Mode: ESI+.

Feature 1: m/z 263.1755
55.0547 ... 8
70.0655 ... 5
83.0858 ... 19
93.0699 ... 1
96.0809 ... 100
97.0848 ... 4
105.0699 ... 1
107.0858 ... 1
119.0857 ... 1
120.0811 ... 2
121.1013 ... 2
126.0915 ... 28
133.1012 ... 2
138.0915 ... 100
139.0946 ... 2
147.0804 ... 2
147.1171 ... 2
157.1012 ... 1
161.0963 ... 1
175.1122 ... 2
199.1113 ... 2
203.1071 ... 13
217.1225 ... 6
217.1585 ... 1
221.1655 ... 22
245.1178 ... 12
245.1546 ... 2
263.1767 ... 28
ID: Best ion formula, uncertain: C15H23N2O2+. (p = 0.58). Eluted at 3.5 min.
Fragment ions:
m/z 55.0547 C4H7+
m/z 70.0655 C4H8N+
m/z 83.0858 C6H11+
m/z 96.0809 C6H10N+
m/z 126.0915 C7H12NO+
m/z 138.0915 C8H12NO+
m/z 203.1071 C13H15O2+ (C2H8N2 lost)
m/z 217.1225 C14H17O2+ (CH6N2 lost)
m/z 221.1655 C13H21N2O+ (C2H2O lost)
m/z 263.1767 precursor

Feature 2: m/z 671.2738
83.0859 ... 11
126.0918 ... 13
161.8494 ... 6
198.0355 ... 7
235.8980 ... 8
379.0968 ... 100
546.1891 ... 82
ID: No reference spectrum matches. No formula scored well. Low-mass fragments fit 126.0918 C7H12NO+, 83.0859 C6H11+. Eluted at 3.5 min.

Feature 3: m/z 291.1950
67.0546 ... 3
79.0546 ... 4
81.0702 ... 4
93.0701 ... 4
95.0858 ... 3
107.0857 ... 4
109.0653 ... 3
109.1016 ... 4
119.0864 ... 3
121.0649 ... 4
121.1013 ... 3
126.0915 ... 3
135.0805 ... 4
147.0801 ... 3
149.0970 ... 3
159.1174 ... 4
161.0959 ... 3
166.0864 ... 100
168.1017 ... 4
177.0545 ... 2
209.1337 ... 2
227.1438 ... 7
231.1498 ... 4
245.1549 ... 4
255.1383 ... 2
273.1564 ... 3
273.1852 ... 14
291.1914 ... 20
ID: Best ion formula, uncertain: C18H27O3+. Some main peaks are unassigned, so the spectrum may be mixed. Eluted at 3.5 min.

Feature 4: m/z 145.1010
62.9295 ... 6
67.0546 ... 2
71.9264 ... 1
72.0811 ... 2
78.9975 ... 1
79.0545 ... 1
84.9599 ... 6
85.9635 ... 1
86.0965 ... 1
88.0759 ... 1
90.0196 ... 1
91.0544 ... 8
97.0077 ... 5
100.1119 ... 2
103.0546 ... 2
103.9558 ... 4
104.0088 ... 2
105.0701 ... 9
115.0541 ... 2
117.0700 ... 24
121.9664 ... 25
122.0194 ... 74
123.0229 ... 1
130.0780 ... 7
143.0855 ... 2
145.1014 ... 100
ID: The ion is C11H13+. Eluted at 3.5 min.

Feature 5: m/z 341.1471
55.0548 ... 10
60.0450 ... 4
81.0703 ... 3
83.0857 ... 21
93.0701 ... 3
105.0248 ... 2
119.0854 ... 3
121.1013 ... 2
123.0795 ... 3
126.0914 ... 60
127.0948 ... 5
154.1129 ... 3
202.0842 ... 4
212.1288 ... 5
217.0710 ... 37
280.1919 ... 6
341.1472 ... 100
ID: Best ion formula, uncertain: C17H22N2NaO4+. A better scan would help confirm this. (p = 0.76). Eluted at 3.5 min.
Fragment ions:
m/z 55.0548 C4H7+
m/z 60.0450 C2H6NO+
m/z 81.0703 C6H9+
m/z 83.0857 C6H11+
m/z 93.0701 C7H9+
m/z 119.0854 C9H11+
m/z 126.0914 C7H12NO+
m/z 202.0842 C10H13NNaO2+
m/z 212.1288 C11H18NO3+
m/z 217.0710 C10H12NNaO3+•
m/z 341.1472 precursor

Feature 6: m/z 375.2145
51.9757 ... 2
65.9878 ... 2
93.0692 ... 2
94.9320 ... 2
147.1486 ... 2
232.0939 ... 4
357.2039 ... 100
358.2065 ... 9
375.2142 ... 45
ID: Tentatively Prostaglandin E2, CCCCCC(O)C=CC1C(O)CC(=O)C1CC=CCCCC(=O)O or a related isomer (C20H32O5, [M+Na]+). (p = 0.60). Eluted at 3.5 min.
Chance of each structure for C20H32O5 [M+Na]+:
Prostaglandin E2, CCCCCC(O)C=CC1C(O)CC(=O)C1CC=CCCCC(=O)O, p=34%
PGI2, CCCCCC(O)C=CC1C(O)CC2OC(=CCCCC(=O)O)CC21, p=27%
Prostaglandin H2, CCCCCC(O)C=CC1C2CC(OO2)C1CC=CCCCC(=O)O, p=8%
other, p=31%
Fragment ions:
m/z 357.2039 C20H30NaO4+ (H2O lost)
m/z 375.2142 precursor

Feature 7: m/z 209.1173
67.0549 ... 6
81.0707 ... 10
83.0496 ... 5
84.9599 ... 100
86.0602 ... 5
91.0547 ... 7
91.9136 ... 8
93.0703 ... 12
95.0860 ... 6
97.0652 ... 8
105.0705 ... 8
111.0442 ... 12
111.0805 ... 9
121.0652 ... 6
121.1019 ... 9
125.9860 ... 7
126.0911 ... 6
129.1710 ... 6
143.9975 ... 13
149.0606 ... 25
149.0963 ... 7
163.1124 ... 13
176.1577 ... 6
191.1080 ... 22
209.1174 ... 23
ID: The ion is C12H17O3+. Eluted at 3.6 min.

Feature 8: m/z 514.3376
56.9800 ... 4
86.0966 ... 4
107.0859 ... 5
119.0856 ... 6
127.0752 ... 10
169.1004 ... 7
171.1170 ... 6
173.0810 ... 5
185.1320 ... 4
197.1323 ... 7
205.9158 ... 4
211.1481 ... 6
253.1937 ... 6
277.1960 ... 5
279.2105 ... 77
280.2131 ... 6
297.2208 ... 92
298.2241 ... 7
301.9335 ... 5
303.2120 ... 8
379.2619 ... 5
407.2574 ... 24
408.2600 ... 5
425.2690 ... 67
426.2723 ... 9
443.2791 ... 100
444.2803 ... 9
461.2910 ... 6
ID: Ion C27H48NO8+, likely [M+NH4]+ of C27H44O8; structure open. (p = 0.76). Eluted at 3.6 min.
Fragment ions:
m/z 107.0859 C8H11+
m/z 119.0856 C9H11+
m/z 127.0752 C7H11O2+
m/z 169.1004 C13H13+
m/z 171.1170 C13H15+
m/z 173.0810 C8H13O4+
m/z 185.1320 C14H17+
m/z 197.1323 C15H17+
m/z 211.1481 C16H19+
m/z 277.1960 C21H25+
m/z 279.2105 C21H27+
m/z 379.2619 C26H35O2+
m/z 425.2690 C27H37O4+ (H11NO4 lost)
m/z 443.2791 C27H39O5+ (H9NO3 lost)
m/z 461.2910 C27H41O6+ (2 H2O + NH3 lost)

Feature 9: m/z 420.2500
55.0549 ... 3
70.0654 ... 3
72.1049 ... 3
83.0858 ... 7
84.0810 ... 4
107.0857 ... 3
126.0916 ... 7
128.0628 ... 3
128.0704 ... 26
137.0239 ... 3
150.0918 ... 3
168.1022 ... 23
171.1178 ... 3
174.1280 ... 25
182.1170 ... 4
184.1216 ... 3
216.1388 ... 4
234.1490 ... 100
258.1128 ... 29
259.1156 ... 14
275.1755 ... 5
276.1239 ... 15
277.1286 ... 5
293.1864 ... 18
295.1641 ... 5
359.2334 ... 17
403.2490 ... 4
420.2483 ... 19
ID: Best ion formula, uncertain: C22H34N3O5+. (p = 0.76). Eluted at 3.6 min.
Fragment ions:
m/z 83.0858 C6H11+
m/z 126.0916 C7H12NO+
m/z 128.0704 C6H10NO2+
m/z 168.1022 C9H14NO2+
m/z 174.1280 C12H16N+
m/z 216.1388 C14H18NO+
m/z 234.1490 C14H20NO2+
m/z 258.1128 C15H16NO3+
m/z 275.1755 C16H23N2O2+
m/z 276.1239 C15H18NO4+
m/z 293.1864 C16H25N2O3+
m/z 295.1641 C15H23N2O4+
m/z 359.2334 C21H31N2O3+ (CH3NO2 lost)
m/z 420.2483 precursor

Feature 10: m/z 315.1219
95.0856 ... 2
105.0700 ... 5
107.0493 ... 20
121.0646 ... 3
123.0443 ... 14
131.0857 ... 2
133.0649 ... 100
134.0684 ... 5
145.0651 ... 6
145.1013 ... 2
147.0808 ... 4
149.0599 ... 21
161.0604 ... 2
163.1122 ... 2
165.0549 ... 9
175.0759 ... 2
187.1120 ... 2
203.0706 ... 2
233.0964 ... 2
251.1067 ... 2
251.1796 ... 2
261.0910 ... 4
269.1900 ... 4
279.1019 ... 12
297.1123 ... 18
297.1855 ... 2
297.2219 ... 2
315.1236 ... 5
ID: Tentatively 6-Hydroxyenterolactone, O=C1OCC(Cc2cccc(O)c2)C1Cc1cc(O)ccc1O or a related isomer (C18H18O5, [M+H]+). Class: Furanoid lignans. (p = 0.52). Eluted at 3.6 min.
Chance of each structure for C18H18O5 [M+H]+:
5-Hydroxyenterolactone, O=C1OCC(Cc2cccc(O)c2)C1Cc1cc(O)cc(O)c1, p=26%
4'-Hydroxyenterolactone, O=C1OCC(Cc2ccc(O)c(O)c2)C1Cc1cccc(O)c1, p=10%
4-Hydroxyenterolactone, O=C1OCC(Cc2cccc(O)c2)C1Cc1ccc(O)c(O)c1, p=8%
6'-Hydroxyenterolactone, O=C1OCC(Cc2cc(O)ccc2O)C1Cc1cccc(O)c1, p=4%
6-Hydroxyenterolactone, O=C1OCC(Cc2cccc(O)c2)C1Cc1cc(O)ccc1O, p=4%
other, p=48%
Fragment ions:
m/z 105.0700 C8H9+
m/z 107.0493 C7H7O+
m/z 123.0443 C7H7O2+
m/z 133.0649 C9H9O+
m/z 145.0651 C10H9O+
m/z 149.0599 C9H9O2+
m/z 165.0549 C9H9O3+
m/z 279.1019 C18H15O3+ (2 H2O lost)
m/z 297.1123 C18H17O4+ (H2O lost)
m/z 315.1236 precursor

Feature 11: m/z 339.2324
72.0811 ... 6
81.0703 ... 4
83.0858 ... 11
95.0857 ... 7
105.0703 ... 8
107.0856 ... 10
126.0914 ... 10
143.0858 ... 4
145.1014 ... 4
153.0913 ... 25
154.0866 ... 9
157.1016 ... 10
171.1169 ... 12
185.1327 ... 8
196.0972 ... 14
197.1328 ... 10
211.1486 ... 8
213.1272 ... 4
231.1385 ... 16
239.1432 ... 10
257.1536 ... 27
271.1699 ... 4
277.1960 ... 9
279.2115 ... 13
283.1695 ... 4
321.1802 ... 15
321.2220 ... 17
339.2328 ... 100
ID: Best ion formula, uncertain: C23H31O2+. A better scan would help confirm this. (p = 0.71). Eluted at 3.6 min.
Fragment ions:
m/z 81.0703 C6H9+
m/z 83.0858 C6H11+
m/z 95.0857 C7H11+
m/z 105.0703 C8H9+
m/z 107.0856 C8H11+
m/z 143.0858 C11H11+
m/z 145.1014 C11H13+
m/z 153.0913 C9H13O2+
m/z 157.1016 C12H13+
m/z 171.1169 C13H15+
m/z 185.1327 C14H17+
m/z 197.1328 C15H17+
m/z 211.1486 C16H19+
m/z 213.1272 C15H17O+
m/z 231.1385 C15H19O2+
m/z 239.1432 C17H19O+
m/z 257.1536 C17H21O2+ (C6H10 lost)
m/z 271.1699 C18H23O2+ (C5H8 lost)
m/z 277.1960 C21H25+ (C2H6O2 lost)
m/z 279.2115 C21H27+ (C2H4O2 lost)
m/z 283.1695 C19H23O2+ (C4H8 lost)
m/z 321.2220 C23H29O+ (H2O lost)
m/z 339.2328 precursor

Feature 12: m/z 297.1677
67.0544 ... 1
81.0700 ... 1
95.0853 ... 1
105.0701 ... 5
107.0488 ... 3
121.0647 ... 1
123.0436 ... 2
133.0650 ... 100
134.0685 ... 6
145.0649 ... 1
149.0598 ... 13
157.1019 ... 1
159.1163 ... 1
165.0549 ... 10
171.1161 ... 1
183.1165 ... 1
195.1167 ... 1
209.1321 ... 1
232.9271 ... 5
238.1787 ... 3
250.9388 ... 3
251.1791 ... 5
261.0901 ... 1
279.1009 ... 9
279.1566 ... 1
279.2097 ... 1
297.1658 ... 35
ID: Likely inorganic or metal-containing ion. A better scan would help confirm this. (p = 0.77). Eluted at 3.6 min.

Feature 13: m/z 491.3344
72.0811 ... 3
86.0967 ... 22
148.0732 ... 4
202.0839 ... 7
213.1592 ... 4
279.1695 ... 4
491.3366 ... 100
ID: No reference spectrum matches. No formula scored well. Low-mass fragments fit 86.0967 C5H12N+, 72.0811 C4H10N+. Commonly read as 86.0967 (leucine or isoleucine immonium), though other structures fit. Eluted at 3.6 min.

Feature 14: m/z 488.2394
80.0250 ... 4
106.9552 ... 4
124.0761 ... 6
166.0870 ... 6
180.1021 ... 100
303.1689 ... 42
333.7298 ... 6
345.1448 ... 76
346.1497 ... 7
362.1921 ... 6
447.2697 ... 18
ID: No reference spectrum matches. Candidate ion formulas, none certain: C23H39NO8P+ (score 0.18, explains 81%). Low-mass fragments fit 166.0870 C9H12NO2+, 124.0761 C7H10NO+. Eluted at 3.6 min.

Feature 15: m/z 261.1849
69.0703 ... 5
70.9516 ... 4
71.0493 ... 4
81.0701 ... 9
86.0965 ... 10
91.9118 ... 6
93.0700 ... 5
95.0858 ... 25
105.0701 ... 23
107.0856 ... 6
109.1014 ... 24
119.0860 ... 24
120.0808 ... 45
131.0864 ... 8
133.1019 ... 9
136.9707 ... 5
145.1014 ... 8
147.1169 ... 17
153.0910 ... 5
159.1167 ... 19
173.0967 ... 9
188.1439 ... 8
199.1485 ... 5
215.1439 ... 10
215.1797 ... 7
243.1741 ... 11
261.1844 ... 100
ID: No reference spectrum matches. No formula scored well. Mass differences fit H2O to 243.1741, CH2O2 to 215.1797, C2H6O to 215.1439. Low-mass fragments fit 159.1167 C12H15+, 147.1169 C11H15+, 145.1014 C11H13+, 133.1019 C10H13+, 131.0864 C10H11+, 119.0860 C9H11+, 109.1014 C8H13+, 107.0856 C8H11+, 105.0701 C8H9+, 95.0858 C7H11+, 93.0700 C7H9+, 86.0965 C5H12N+, 81.0701 C6H9+, 71.0493 C4H7O+, 69.0703 C5H9+. Commonly read as 86.0965 (leucine or isoleucine immonium), though other structures fit. Eluted at 3.6 min.

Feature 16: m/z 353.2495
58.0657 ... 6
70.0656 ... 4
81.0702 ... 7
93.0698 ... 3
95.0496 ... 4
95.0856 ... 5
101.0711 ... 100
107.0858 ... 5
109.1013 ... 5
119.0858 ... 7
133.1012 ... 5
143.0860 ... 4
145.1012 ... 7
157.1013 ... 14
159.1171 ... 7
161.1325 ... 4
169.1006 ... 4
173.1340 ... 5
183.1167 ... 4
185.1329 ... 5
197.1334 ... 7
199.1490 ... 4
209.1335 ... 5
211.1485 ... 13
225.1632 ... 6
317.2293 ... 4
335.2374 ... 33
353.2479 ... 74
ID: Best ion formula, uncertain: C24H33O2+. Eluted at 3.6 min.

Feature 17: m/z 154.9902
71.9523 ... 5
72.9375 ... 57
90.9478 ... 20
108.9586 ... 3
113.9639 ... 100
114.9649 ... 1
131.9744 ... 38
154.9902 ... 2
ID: Likely inorganic or metal-containing ion. (p = 0.80). Eluted at 3.6 min.

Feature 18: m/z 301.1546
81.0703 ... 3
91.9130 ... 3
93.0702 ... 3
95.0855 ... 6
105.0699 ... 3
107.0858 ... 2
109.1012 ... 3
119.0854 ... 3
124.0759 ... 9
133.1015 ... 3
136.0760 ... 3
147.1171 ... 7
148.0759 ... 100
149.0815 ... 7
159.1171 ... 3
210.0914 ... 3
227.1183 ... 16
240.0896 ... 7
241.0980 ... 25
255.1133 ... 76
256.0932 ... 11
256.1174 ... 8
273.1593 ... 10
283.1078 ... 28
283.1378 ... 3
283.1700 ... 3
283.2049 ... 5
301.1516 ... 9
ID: The ion is C17H21N2O3+. A better scan would help confirm this. (p = 0.92). Eluted at 3.6 min.
Fragment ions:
m/z 95.0855 C7H11+
m/z 124.0759 C7H10NO+
m/z 147.1171 C11H15+
m/z 148.0759 C9H10NO+
m/z 227.1183 C14H15N2O+ (C3H6O2 lost)
m/z 241.0980 C14H13N2O2+ (C3H8O lost)
m/z 255.1133 C15H15N2O2+ (C2H6O lost)
m/z 273.1593 C16H21N2O2+ (CO lost)
m/z 301.1516 precursor

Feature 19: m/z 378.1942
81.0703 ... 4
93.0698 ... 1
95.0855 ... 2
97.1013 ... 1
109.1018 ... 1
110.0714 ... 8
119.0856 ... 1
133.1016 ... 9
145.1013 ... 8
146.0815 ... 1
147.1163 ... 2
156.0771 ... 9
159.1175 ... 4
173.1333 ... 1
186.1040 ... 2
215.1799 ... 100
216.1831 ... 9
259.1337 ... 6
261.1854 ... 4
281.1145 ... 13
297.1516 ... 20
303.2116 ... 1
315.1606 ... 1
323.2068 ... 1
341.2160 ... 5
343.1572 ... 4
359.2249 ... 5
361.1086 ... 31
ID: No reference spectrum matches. No formula scored well. Low-mass fragments fit 156.0771 C6H10N3O2+, 145.1013 C11H13+, 133.1016 C10H13+, 110.0714 C5H8N3+. Eluted at 3.6 min.

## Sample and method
Species: Rattus norvegicus
Instrument: Q Exactive
Preparation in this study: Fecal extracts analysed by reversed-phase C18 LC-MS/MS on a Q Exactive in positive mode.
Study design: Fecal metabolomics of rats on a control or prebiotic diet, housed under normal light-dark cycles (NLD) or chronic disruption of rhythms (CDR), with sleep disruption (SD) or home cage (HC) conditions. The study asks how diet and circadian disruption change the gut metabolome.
This injection: setting: chronic disruption of rhythms; treatment: prebiotic diet; material: feces
Project: ONR Primary - Rat - fecal
Accession: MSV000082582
